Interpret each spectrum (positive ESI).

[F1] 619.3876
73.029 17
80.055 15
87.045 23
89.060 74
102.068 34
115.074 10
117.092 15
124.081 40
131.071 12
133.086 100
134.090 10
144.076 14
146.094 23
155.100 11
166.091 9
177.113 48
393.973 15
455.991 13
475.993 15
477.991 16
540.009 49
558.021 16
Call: Fragments with one fitting formula: 133.086 C6H13O3+, 131.071 C6H11O3+, 117.092 C6H13O2+, 89.060 C4H9O2+, 87.045 C4H7O2+, 73.029 C3H5O2+. Possible markers: 133.086 (polyethylene glycol unit), 89.060 (polyethylene glycol unit). RT = 7.5 min

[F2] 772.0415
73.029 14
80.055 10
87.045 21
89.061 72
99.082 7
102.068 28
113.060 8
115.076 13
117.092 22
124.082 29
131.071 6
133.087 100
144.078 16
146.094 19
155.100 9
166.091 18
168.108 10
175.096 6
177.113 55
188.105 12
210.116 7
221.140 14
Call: Fragments with one fitting formula: 133.087 C6H13O3+, 117.092 C6H13O2+, 115.076 C6H11O2+, 89.061 C4H9O2+, 87.045 C4H7O2+, 73.029 C3H5O2+. Possible markers: 133.087 (polyethylene glycol unit), 89.061 (polyethylene glycol unit). RT = 7.5 min

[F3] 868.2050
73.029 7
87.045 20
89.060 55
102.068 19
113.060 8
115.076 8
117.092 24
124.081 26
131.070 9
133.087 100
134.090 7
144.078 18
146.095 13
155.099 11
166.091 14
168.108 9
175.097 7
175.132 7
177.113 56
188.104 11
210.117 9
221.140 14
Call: Fragments with one fitting formula: 133.087 C6H13O3+, 117.092 C6H13O2+, 113.060 C6H9O2+, 89.060 C4H9O2+, 87.045 C4H7O2+, 73.029 C3H5O2+. Possible markers: 133.087 (polyethylene glycol unit), 89.060 (polyethylene glycol unit). RT = 7.5 min

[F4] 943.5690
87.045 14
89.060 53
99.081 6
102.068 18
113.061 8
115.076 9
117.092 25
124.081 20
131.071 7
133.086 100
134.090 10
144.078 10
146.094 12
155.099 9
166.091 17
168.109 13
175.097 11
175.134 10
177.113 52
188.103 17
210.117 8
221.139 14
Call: Ion formula probably C42H87O22+. (p = 0.77). RT = 7.5 min.
Structure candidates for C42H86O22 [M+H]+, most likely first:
OCCOCCOCCOCCOCCOCCOCCOCCOCCOCCOCCOCCOCCOCCOCCOCCOCCOCCOCCOCCOCCO: 30%
other: 70%
Assigned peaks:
m/z 87.045 C4H7O2+
m/z 89.060 C4H9O2+
m/z 99.081 C6H11O+
m/z 113.061 C6H9O2+
m/z 115.076 C6H11O2+
m/z 131.071 C6H11O3+
m/z 133.086 C6H13O3+
m/z 175.097 C8H15O4+
m/z 221.139 C10H21O5+

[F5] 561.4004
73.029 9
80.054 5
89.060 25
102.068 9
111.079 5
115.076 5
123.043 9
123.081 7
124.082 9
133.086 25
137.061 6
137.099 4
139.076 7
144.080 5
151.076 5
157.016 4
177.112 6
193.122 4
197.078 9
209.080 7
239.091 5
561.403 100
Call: Fragments with one fitting formula: 151.076 C9H11O2+, 123.081 C8H11O+, 115.076 C6H11O2+, 89.060 C4H9O2+, 73.029 C3H5O2+. Possible markers: 89.060 (polyethylene glycol unit). RT = 7.5 min

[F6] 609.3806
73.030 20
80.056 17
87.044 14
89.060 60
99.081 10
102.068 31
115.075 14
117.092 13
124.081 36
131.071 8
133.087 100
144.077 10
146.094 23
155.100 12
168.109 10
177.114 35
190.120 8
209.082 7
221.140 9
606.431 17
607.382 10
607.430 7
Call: Fragments with one fitting formula: 131.071 C6H11O3+, 117.092 C6H13O2+, 99.081 C6H11O+, 89.060 C4H9O2+, 87.044 C4H7O2+, 73.030 C3H5O2+. Possible markers: 89.060 (polyethylene glycol unit). RT = 7.5 min

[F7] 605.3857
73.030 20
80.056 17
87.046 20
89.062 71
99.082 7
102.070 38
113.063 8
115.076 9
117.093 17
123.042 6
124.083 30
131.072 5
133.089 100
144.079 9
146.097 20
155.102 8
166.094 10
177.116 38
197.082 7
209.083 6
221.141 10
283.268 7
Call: Fragments with one fitting formula: 146.097 C10H12N+, 115.076 C6H11O2+. RT = 7.6 min

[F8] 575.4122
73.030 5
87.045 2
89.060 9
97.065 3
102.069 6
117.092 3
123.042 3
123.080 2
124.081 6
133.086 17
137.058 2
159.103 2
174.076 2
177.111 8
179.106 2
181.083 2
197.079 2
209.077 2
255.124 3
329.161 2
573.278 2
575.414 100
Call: Fragments with one fitting formula: 97.065 C6H9O+, 89.060 C4H9O2+, 87.045 C4H7O2+. Possible markers: 89.060 (polyethylene glycol unit). RT = 7.6 min

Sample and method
Organism: Homo sapiens
Instrument: maXis
Sample metadata: extract: 90% ethanol, resuspended in 50% methanol; material: feces (swab extract); method: C18 RP-UHPLC, positive ESI, Bruker maXis Impact HD
Study: feeding study
Accession: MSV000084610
